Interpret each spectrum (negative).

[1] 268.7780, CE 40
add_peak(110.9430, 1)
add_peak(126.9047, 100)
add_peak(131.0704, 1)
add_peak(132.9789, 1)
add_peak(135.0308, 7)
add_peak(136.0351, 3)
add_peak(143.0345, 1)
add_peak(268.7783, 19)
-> Reads as inorganic or metal-containing ion. This scan alone may not settle the call. Observed at 4.6 min.

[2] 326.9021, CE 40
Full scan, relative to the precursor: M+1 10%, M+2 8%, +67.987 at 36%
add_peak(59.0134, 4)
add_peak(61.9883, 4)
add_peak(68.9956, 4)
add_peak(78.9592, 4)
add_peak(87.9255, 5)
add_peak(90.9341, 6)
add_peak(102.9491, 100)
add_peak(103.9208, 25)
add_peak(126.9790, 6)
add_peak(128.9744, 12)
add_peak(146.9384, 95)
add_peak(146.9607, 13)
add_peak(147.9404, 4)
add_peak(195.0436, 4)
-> Reads as inorganic or metal-containing ion. Observed at 4.6 min.

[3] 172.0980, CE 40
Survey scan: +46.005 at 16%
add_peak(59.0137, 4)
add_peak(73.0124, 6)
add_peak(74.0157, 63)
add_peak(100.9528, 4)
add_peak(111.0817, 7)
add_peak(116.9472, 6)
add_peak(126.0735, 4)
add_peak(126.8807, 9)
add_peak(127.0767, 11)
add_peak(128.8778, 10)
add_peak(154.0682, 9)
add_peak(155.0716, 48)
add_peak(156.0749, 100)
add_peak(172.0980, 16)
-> Losses from the precursor: NH3 to 155.0716, CH3NO to 127.0767. Observed at 4.6 min.

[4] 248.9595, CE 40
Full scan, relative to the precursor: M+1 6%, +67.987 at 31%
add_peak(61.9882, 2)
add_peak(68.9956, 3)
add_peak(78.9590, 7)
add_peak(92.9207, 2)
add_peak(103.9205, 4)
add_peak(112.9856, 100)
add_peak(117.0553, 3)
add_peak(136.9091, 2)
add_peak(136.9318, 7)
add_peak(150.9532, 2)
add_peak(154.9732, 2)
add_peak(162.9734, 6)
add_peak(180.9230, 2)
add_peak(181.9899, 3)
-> Reads as inorganic or metal-containing ion. Observed at 4.6 min.

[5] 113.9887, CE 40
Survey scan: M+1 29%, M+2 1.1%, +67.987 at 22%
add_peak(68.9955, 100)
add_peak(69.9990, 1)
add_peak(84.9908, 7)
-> [M-H]- of C2HF3O2, probably Trifluoroacetic acid, O=C(O)C(F)(F)F. Likely class: Carboxylic acids and derivatives. What was isolated is the M+1 isotope of that ion. Observed at 4.6 min.

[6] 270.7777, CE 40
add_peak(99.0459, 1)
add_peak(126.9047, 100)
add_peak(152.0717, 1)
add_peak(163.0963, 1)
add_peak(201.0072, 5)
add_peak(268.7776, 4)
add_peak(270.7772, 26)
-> Reads as inorganic or metal-containing ion. This scan alone may not settle the call. Observed at 4.6 min.

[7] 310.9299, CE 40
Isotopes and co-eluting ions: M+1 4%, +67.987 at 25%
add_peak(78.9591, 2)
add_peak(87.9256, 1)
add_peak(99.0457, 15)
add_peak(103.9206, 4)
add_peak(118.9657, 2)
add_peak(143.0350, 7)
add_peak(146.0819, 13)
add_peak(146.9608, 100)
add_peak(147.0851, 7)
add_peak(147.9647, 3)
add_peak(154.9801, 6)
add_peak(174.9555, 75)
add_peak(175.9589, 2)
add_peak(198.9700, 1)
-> Reads as inorganic or metal-containing ion. Observed at 4.6 min.

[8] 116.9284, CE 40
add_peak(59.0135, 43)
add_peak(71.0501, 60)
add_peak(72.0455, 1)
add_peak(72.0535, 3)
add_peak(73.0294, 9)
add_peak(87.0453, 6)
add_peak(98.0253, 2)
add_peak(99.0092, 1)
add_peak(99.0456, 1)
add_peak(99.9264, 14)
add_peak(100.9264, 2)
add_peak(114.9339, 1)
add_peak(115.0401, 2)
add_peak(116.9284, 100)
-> Not annotated. The spectrum may be mixed. Observed at 4.6 min.

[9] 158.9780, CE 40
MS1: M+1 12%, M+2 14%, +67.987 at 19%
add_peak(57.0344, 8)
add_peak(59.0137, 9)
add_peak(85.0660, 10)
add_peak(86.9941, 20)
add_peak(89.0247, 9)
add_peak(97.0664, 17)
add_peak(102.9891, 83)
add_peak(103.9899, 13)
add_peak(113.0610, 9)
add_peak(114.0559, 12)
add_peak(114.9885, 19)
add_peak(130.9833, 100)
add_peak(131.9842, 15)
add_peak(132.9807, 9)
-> Losses from the precursor: CO to 130.9833, CO2 to 114.9885. Observed at 4.6 min.

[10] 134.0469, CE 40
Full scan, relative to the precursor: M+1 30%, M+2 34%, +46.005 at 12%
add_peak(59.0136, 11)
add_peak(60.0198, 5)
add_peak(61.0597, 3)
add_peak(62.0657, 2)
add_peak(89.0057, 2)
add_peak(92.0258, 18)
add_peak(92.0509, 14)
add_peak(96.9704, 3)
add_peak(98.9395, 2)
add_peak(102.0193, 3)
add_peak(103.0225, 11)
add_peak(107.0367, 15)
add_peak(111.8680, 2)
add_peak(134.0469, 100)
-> Losses from the precursor: HCN to 107.0367. Observed at 4.6 min.

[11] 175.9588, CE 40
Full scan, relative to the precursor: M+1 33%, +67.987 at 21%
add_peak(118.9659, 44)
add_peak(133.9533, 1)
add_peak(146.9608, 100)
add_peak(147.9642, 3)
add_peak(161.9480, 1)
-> Reads as inorganic or metal-containing ion. Observed at 4.6 min.

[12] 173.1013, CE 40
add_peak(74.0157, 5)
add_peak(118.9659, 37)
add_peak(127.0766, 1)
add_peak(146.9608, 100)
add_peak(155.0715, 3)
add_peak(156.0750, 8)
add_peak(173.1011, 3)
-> Reads as inorganic or metal-containing ion. Observed at 4.6 min.

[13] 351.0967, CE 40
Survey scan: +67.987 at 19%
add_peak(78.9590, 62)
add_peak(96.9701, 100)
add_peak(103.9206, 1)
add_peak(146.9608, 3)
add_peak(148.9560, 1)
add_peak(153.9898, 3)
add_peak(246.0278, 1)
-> Unassigned. Observed at 4.6 min.

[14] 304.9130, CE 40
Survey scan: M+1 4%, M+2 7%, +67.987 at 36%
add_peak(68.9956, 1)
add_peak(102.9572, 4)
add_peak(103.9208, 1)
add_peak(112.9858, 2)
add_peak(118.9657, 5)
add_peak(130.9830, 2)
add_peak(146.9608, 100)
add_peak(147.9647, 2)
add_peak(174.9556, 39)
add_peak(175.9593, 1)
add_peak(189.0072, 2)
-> Reads as inorganic or metal-containing ion. Observed at 4.6 min.

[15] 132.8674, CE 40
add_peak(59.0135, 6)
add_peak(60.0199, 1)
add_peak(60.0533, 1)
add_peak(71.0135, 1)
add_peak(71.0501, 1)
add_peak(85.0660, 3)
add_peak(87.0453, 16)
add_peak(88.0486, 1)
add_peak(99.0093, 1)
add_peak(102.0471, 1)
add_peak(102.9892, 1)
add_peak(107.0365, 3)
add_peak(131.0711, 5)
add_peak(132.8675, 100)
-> Unknown. Observed at 4.6 min.

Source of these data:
Organism: Caenorhabditis elegans
Preparation in this study: Pooled samples resuspended in 120 uL water; HSS T3 UPLC, water/acetonitrile with 0.1% formic acid gradient; Q Exactive Orbitrap, positive and negative, 70-1000 m/z, data-dependent MS/MS.
Run details: fraction: 4-4.5 min; method: negative mode; treatment: heat shock; fractionation: fraction 4-4.5 min
Title: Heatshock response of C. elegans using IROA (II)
